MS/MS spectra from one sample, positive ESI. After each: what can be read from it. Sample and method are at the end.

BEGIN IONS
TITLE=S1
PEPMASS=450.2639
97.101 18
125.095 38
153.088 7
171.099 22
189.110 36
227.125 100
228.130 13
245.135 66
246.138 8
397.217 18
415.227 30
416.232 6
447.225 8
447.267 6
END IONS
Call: Precursor loses H2O + NH3 to 415.227. Small ions: 97.101 C7H13+. RT 293 s.

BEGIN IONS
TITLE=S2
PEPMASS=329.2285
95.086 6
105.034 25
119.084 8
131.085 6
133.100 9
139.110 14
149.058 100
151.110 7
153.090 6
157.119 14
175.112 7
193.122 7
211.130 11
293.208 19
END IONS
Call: Ion C18H33O5+, likely [M+H]+ of C18H32O5; structure open. Some main peaks are unassigned, so the spectrum may be mixed. RT 301 s.

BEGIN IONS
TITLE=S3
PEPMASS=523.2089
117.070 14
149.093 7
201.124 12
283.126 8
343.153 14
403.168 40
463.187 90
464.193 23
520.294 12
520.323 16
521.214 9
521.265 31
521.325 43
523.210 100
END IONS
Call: Best ion formula, uncertain: C24H36NaO11+. A better scan would help confirm this. Some main peaks are unassigned, so the spectrum may be mixed. RT 301 s.

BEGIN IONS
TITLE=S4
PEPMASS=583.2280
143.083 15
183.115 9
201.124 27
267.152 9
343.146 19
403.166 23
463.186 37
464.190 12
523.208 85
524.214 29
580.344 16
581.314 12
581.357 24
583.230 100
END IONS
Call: Precursor loses C2H4O2 to 523.208, C6H12O6 to 403.166. RT 304 s.

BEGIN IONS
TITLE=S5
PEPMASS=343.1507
93.070 8 C7H9+
105.033 100 C7H5O+
109.102 8 C8H13+
121.098 5
135.080 9 C9H11O+
141.091 5 C8H13O2+
149.058 27 C9H9O2+
151.108 7
163.074 76
163.110 8
164.079 17
215.020 10
285.063 8
END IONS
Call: Tentatively Di(propylene glycol) dibenzoate, CC(COCC(C)OC(=O)c1ccccc1)OC(=O)c1ccccc1 or a related isomer (C20H22O5, [M+H]+). A better scan would help confirm this. Confidence 0.60. RT 308 s.
Candidates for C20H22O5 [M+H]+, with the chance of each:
Di(propylene glycol) dibenzoate, CC(COCC(C)OC(=O)c1ccccc1)OC(=O)c1ccccc1 27%
2-(2-benzoyloxypropoxy)propyl benzoate, CC(COC(=O)c1ccccc1)OCC(C)OC(=O)c1ccccc1 16%
3-(3-benzoyloxypropoxy)propyl benzoate, O=C(OCCCOCCCOC(=O)c1ccccc1)c1ccccc1 10%
3-(2-benzoyloxypropoxy)propyl benzoate, CC(COCCCOC(=O)c1ccccc1)OC(=O)c1ccccc1 3%
something else 44%

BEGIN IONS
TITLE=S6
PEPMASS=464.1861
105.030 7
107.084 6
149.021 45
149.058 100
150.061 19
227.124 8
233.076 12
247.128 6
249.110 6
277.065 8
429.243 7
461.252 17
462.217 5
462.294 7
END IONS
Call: Best ion formula, uncertain: C23H30NO9+. A better scan would help confirm this. Some main peaks are unassigned, so the spectrum may be mixed. RT 310 s.

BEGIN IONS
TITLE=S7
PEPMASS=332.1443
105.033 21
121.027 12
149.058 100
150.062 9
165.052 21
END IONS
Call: Tentative formulas, best first: C13H22N3O7+ 0.09. RT 313 s.

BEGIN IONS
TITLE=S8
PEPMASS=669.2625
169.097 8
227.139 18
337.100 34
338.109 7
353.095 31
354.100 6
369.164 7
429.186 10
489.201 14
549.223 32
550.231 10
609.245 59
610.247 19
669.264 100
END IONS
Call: Precursor loses C2H4O2 to 609.245, C6H12O6 to 489.201. RT 320 s.

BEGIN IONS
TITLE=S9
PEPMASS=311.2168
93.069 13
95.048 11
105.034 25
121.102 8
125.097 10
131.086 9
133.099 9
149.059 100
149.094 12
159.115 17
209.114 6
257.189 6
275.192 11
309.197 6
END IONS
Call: Small ions: 121.102 C9H13+. RT 330 s.

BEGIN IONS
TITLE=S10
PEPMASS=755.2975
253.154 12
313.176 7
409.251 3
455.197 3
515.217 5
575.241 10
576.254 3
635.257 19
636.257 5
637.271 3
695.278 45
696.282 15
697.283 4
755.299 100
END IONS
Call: Precursor loses C2H4O2 to 695.278, C6H12O6 to 575.241. RT 332 s.

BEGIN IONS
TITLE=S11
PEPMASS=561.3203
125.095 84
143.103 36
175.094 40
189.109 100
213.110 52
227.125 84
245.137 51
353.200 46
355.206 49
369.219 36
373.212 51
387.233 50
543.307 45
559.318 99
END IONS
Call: Precursor loses H2O to 543.307. RT 332 s.

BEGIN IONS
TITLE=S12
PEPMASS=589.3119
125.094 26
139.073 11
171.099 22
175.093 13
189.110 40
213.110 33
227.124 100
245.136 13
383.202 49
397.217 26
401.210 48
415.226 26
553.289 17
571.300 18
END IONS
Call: Precursor loses H2O to 571.300, 2 H2O to 553.289. RT 338 s.

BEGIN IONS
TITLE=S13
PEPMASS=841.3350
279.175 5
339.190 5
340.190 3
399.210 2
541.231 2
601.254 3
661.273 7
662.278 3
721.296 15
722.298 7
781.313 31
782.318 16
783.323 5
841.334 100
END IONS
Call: Precursor loses C2H4O2 to 781.313, C6H12O6 to 661.273. RT 342 s.

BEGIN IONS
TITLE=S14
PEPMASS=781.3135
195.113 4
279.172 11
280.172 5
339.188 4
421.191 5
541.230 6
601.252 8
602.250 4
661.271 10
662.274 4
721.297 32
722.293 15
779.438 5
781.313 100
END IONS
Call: Precursor loses C2H4O2 to 721.297, C6H12O6 to 601.252. RT 343 s.

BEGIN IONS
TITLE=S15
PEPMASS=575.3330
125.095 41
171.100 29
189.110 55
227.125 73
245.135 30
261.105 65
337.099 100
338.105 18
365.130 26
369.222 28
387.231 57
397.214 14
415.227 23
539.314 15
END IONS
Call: Precursor loses 2 H2O to 539.314. RT 345 s.

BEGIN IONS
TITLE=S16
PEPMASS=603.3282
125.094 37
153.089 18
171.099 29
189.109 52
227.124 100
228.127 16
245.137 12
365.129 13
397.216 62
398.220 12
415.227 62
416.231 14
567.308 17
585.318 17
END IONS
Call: Best ion formula, uncertain: C30H49O12+. What was isolated is the M+2 isotope of that ion. RT 350 s.

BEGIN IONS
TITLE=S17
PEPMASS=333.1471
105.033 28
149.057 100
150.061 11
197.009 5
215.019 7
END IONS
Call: Tentative formulas, best first: C17H21N2O5+ 0.08. RT 361 s.

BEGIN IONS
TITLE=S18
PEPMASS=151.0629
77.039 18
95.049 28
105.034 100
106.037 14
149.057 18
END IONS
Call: Ion C6H7N4O+, likely [M+H]+ of C6H6N4O; structure open. A better scan would help confirm this. Confidence 0.83. RT 362 s.

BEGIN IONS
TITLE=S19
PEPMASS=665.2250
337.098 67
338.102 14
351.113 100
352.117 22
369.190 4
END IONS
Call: Tentative formulas, best first: C28H41O18+ 0.20; C35H37O13+ 0.11. RT 380 s.

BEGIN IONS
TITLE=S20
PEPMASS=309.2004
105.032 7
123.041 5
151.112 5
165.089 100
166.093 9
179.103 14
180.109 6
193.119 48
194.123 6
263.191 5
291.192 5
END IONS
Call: Tentative formulas, best first: C13H29N2O6+ 0.13. RT 386 s.

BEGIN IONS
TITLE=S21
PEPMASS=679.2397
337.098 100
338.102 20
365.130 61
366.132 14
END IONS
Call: Tentative formulas, best first: C36H39O13+ 0.16; C29H43O18+ 0.08. RT 394 s.

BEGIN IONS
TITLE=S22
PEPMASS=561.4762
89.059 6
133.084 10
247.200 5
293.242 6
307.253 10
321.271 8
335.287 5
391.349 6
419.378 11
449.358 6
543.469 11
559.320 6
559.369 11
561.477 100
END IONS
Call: Precursor loses H2O to 543.469. Small ions: 89.059 C4H9O2+. Often a marker: 89.059 (polyethylene glycol unit); isomers are possible. RT 411 s.

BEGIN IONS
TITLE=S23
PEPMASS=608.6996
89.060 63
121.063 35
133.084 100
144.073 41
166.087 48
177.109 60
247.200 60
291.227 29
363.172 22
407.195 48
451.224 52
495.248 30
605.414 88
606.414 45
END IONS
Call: Small ions: 89.060 C4H9O2+. Often a marker: 89.060 (polyethylene glycol unit); isomers are possible. RT 412 s.

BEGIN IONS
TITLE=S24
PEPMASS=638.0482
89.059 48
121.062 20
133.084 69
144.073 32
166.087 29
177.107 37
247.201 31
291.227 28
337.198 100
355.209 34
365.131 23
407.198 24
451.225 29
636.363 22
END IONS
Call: Small ions: 89.059 C4H9O2+. Often a marker: 89.059 (polyethylene glycol unit); isomers are possible. RT 413 s.

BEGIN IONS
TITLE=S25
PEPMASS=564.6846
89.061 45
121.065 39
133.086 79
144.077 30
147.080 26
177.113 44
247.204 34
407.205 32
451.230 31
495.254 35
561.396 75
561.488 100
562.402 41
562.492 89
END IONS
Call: Small ions: 89.061 C4H9O2+. Often a marker: 89.061 (polyethylene glycol unit); isomers are possible. RT 414 s.

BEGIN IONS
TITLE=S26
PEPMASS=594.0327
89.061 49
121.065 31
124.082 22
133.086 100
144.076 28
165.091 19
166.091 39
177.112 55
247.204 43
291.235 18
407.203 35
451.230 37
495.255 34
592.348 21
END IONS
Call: Small ions: 89.061 C4H9O2+. Often a marker: 89.061 (polyethylene glycol unit); isomers are possible. RT 414 s.

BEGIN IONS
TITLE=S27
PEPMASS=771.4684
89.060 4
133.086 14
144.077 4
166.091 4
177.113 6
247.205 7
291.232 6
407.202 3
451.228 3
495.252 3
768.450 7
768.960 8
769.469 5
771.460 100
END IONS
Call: Small ions: 89.060 C4H9O2+. Often a marker: 89.060 (polyethylene glycol unit); isomers are possible. RT 414 s.

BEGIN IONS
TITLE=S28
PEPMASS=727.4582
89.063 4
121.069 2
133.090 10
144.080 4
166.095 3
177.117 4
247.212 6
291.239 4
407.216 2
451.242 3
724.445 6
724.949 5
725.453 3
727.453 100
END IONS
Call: Best ion formula, uncertain: C37H68NaO12+. This ion alone may not settle the call. RT 417 s.

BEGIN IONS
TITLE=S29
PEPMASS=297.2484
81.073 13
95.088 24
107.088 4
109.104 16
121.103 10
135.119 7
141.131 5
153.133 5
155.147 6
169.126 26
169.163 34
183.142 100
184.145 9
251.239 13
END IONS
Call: Unknown. RT 424 s.

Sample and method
Organism or sample type: Homo sapiens
MS platform: maXis
Preparation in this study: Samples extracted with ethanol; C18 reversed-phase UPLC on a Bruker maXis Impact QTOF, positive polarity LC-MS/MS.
Material: skin swab
Method: C18 RP-UPLC maXis Impact positive mode
Clinical group: healthy late preterm infant
